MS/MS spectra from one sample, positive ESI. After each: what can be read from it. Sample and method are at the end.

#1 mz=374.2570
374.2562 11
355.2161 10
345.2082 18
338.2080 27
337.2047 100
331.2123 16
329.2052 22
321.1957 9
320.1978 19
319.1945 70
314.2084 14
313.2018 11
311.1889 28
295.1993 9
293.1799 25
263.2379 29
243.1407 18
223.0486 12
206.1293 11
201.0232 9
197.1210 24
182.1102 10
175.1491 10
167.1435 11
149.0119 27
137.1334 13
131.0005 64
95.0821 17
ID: No annotation. RT 635 s.

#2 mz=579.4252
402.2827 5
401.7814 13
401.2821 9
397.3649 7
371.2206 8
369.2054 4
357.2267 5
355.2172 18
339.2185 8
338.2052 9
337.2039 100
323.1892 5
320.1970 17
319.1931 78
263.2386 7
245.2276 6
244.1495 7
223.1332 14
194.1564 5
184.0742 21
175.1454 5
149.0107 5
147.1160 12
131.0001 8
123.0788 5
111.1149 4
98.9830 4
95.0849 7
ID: Low-mass fragments fit 147.1160 C11H15+, 95.0849 C7H11+. RT 654 s.

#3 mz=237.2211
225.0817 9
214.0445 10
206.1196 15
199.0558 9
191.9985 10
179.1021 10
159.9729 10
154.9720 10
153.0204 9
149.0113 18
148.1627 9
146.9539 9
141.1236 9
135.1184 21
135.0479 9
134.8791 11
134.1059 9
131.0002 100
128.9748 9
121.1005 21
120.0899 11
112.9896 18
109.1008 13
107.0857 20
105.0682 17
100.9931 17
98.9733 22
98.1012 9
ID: Tentative composition C16H29O+. Some main peaks are unassigned, so the spectrum may be mixed. RT 638 s.

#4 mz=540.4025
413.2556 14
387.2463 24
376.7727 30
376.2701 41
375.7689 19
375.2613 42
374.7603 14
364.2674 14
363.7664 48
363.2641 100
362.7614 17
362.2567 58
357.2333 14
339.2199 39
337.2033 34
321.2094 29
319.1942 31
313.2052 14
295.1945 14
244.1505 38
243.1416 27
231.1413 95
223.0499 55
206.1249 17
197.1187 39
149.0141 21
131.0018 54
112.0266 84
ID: Not annotated. RT 640 s.

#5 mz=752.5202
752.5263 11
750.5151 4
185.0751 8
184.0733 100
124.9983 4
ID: C42H75NO8P+; most likely C42H74NO8P as [M+H]+. No structure assigned. Likely class: Glycerophospholipids. (p = 0.84). RT 748 s.
Annotated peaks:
124.9983 = C2H6O4P+
752.5263 = C42H75NO8P+ precursor

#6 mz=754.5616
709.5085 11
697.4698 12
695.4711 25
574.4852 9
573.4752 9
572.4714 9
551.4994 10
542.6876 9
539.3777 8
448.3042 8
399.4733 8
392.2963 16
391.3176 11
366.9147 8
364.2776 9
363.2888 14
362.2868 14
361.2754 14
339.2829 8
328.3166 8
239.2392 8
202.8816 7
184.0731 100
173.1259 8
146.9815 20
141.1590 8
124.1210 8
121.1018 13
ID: Not annotated. RT 858 s.

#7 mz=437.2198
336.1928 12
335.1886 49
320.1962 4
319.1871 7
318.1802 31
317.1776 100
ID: Tentative formulas, best first: C21H33N4O4S+ 0.12. RT 583 s.

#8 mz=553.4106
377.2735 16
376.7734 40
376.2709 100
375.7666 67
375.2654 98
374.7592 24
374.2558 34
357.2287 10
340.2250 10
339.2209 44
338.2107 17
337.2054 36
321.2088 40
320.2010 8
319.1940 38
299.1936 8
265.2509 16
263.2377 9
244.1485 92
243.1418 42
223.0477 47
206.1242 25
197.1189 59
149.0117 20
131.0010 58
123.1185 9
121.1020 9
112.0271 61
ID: No confident match or formula. RT 639 s.

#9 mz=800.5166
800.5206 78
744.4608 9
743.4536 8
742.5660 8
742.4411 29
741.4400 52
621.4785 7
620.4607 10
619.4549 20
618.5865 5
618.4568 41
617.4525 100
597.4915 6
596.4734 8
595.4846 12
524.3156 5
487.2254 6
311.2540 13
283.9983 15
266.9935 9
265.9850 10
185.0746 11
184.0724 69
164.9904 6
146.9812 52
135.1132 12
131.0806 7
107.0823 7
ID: Likely the lipid PC 36:6 (C44H76NO8P, [M+Na]+). Another ion of the same compound would help confirm this. (p = 0.72). RT 757 s.
Annotated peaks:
146.9812 = C2H5NaO4P+
164.9904 = C2H7NaO5P+
311.2540 = C17H36NaO3+
741.4400 = C41H67NaO8P+ loss of C3H9N
742.4411 = C40H66NNaO8P+ loss of C4H10
743.4536 = C41H69NaO8P+ loss of C3H7N
800.5206 = C44H76NNaO8P+ precursor

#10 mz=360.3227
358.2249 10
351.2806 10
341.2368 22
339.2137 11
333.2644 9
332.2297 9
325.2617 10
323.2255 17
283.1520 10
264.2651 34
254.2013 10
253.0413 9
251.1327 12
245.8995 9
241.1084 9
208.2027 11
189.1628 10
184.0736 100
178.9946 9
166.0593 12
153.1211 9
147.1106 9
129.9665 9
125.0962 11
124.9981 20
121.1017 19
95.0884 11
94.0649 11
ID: Low-mass fragments fit 125.0962 C8H13O+, 94.0649 C6H8N+. RT 740 s.

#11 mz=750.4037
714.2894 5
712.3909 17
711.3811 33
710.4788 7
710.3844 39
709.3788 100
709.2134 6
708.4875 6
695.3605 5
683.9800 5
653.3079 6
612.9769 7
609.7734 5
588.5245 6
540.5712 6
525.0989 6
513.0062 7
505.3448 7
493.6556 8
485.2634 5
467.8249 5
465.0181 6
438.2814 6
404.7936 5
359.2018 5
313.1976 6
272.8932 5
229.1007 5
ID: Tentative formulas, best first: C39H60NO13+ 0.16. RT 927 s.

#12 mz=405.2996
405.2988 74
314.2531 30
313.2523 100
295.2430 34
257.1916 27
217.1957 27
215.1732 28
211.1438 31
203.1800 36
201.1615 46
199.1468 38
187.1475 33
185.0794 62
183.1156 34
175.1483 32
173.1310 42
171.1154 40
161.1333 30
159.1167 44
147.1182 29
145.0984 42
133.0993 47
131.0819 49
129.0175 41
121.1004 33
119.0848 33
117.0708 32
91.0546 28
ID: Tentatively the lipid MG 22:5 (C25H40O4, [M+H]+). (p = 0.59). RT 626 s.
Annotated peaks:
91.0546 = C7H7+
119.0848 = C9H11+
121.1004 = C9H13+
129.0175 = C5H5O4+
159.1167 = C12H15+
171.1154 = C13H15+
173.1310 = C13H17+
175.1483 = C13H19+
183.1156 = C14H15+
185.0794 = C9H13O4+
187.1475 = C14H19+
199.1468 = C15H19+
201.1615 = C15H21+
313.2523 = C22H33O+ loss of C3H8O3
405.2988 = C25H41O4+ precursor

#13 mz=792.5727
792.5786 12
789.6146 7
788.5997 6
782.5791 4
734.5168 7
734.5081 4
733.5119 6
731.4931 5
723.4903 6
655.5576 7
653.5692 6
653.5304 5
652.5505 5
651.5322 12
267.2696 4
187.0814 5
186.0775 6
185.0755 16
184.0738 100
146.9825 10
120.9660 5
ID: Tentatively the lipid PS 36:0 (C42H82NO10P, [M+H]+). (p = 0.58). RT 843 s.
Annotated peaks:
146.9825 = C4H4O4P+
652.5505 = C39H74NO6+
653.5304 = C39H73O7+
653.5692 = C40H77O6+

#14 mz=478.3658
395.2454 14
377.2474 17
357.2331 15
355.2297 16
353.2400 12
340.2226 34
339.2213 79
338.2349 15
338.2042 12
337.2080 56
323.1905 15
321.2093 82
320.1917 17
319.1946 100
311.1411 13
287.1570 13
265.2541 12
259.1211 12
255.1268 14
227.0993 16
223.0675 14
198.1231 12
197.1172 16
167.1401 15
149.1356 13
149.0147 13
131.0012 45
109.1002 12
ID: Low-mass fragments fit 109.1002 C8H13+. RT 663 s.

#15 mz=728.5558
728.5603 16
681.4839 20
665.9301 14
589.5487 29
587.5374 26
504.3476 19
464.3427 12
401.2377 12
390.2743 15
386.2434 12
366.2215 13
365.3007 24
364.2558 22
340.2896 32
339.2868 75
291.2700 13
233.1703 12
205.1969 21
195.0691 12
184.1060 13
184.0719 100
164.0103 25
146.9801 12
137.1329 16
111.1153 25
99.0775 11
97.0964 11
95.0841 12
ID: Tentative composition C41H79NO7P+. Likely class: Glycerophospholipids. (p = 0.76). RT 855 s.
Annotated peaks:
95.0841 = C7H11+
111.1153 = C8H15+
164.0103 = C4H7NO4P+
339.2868 = C21H39O3+
365.3007 = C23H41O3+
587.5374 = C39H71O3+
589.5487 = C39H73O3+
728.5603 = C41H79NO7P+ precursor

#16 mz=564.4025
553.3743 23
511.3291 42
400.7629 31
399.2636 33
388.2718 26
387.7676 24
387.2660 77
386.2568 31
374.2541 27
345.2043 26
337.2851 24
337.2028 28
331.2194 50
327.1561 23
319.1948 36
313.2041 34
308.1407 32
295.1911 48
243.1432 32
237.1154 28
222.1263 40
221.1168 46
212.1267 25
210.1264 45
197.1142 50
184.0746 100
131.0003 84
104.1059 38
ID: Low-mass fragments fit 104.1059 C5H14NO+. RT 635 s.

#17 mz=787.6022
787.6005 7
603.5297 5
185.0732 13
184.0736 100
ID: Tentative composition C44H85NO8P+. The selected precursor is its M+1 isotope peak. (p = 0.62). RT 710 s.

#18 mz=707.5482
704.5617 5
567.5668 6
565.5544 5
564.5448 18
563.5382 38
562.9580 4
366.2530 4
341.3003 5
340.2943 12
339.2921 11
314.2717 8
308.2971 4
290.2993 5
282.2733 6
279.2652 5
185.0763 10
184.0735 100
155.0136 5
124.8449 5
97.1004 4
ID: Tentatively the lipid SM 36:4;O2 (C41H77N2O6P, [M+H-H2O]+). (p = 0.59). RT 840 s.
Annotated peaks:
97.1004 = C7H13+
279.2652 = C19H35O+

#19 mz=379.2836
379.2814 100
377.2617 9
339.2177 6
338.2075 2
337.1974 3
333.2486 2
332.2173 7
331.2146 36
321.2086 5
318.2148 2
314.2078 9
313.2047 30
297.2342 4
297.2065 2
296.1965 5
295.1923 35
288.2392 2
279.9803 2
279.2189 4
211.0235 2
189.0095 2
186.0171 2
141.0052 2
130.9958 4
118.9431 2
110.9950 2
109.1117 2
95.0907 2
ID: The ion is C21H40NaO4+. Another ion of the same compound would help confirm this. Some main peaks are unassigned, so the spectrum may be mixed. RT 677 s.

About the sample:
Organism: Mus musculus
Mass spectrometer: maXis
Preparation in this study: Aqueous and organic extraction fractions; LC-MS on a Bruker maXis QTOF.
Extract: aqueous
Dataset: Mouse dataset
